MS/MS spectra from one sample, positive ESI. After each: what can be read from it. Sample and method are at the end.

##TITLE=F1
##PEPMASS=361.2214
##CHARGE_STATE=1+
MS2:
* 68.997 = 34 [C3HO2+]
* 129.018 = 100 [C5H5O4+]
* 139.004 = 23
//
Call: [M+H]+ of C18H32O7, probably Tributyl citrate, CCCCOC(=O)CC(O)(CC(=O)OCCCC)C(=O)OCCCC. Estimated probability 0.75. RT = 0.8 min Energy setting: 50.
Structure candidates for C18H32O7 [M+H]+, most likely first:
- Tributyl citrate, CCCCOC(=O)CC(O)(CC(=O)OCCCC)C(=O)OCCCC, p=0.75
- dibutyl 2-(1-butylperoxyethenyl)-2-hydroxybutanedioate, C=C(OOCCCC)C(O)(CC(=O)OCCCC)C(=O)OCCCC, p=0.08
- tris(2-methylpropyl) 2-hydroxypropane-1,2,3-tricarboxylate, CC(C)COC(=O)CC(O)(CC(=O)OCC(C)C)C(=O)OCC(C)C, p=0.04
- not listed, p=0.13

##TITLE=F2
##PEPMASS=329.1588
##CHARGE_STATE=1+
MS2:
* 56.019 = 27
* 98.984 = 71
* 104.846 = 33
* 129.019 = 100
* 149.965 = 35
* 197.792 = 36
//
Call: The ion is C16H25O7+. A better scan would help confirm this. Some main peaks are unassigned, so the spectrum may be mixed. RT = 0.8 min Energy setting: 50.

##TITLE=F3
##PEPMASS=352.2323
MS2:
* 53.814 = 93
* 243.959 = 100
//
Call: The ion is C16H34NO7+. This ion alone may not settle the call. Some main peaks are unassigned, so the spectrum may be mixed. RT = 0.9 min Energy setting: 50.

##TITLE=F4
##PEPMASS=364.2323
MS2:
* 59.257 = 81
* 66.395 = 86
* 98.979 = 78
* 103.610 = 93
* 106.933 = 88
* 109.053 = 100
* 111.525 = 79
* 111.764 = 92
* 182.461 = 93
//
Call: The ion is C17H34NO7+. This ion alone may not settle the call. Some main peaks are unassigned, so the spectrum may be mixed. The spectrum may be mixed. RT = 1.3 min Energy setting: 50.

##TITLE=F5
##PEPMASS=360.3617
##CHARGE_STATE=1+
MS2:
* 58.065 = 39 [C3H8N+]
* 61.088 = 16
* 81.029 = 18
* 91.054 = 100 [C7H7+]
* 214.208 = 16
* 360.364 = 77 [precursor]
//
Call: [M]+ of C25H46N; a weak lead is Cetalkonium, CCCCCCCCCCCCCCCC[N+](C)(C)Cc1ccccc1 or something close to it. Likely class: Benzene and substituted derivatives. Estimated probability 0.67. RT = 1.3 min Energy setting: 50.
Structure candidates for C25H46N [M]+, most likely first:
- Cetalkonium, CCCCCCCCCCCCCCCC[N+](C)(C)Cc1ccccc1, p=0.32
- not listed, p=0.68

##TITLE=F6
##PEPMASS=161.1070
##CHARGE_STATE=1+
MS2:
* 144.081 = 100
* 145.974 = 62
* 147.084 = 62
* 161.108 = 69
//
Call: Likely formula C10H12N2 ([M+H]+, ion C10H13N2+). RT = 1.6 min Energy setting: 50.

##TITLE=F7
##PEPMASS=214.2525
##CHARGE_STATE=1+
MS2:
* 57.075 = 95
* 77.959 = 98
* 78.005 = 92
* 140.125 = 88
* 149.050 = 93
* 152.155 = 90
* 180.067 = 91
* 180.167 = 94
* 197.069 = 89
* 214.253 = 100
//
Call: Tentative composition C14H32N+. Some main peaks are unassigned, so the spectrum may be mixed. RT = 2.5 min Energy setting: 50.

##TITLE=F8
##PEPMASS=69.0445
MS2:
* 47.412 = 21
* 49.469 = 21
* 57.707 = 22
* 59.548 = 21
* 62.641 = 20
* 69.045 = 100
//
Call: The ion is C3H5N2+. Possibly formed in the source. Some main peaks are unassigned, so the spectrum may be mixed. RT = 4.4 min Energy setting: 50.

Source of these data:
Mass spectrometer: Thermo Orbitrap Exploris 240
Run details: run type: blank
Dataset: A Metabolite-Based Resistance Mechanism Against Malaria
